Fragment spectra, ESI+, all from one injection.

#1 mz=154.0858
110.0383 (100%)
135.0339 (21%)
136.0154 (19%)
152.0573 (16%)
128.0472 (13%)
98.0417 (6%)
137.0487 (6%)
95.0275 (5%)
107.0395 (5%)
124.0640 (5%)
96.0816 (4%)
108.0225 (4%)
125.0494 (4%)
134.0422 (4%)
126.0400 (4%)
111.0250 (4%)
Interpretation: Best ion formula, uncertain: C8H12NO2+. Much of the strong signal is not assigned to this ion. Observed at 23 s.

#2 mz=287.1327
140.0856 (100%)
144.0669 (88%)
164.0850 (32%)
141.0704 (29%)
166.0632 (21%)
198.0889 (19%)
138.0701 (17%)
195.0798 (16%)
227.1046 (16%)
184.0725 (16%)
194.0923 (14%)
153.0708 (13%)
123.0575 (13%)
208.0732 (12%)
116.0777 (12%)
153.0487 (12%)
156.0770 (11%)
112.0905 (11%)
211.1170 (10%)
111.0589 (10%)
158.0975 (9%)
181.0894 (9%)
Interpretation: By mass alone: 158.0975 C11H12N+, 141.0704 C11H9+. Observed at 31 s.

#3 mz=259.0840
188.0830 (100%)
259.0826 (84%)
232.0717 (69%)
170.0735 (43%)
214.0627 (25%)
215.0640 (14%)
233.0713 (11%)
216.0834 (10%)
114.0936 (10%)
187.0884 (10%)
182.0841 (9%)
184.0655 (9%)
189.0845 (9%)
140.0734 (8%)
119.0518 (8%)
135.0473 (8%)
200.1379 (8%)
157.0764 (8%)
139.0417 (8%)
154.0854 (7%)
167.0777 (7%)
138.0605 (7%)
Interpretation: Neutral losses: CH3NO to 214.0627. By mass alone: 157.0764 C10H9N2+. Observed at 157 s.

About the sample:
Source given for the study: animalia
Mass spectrometer: maXis
Preparation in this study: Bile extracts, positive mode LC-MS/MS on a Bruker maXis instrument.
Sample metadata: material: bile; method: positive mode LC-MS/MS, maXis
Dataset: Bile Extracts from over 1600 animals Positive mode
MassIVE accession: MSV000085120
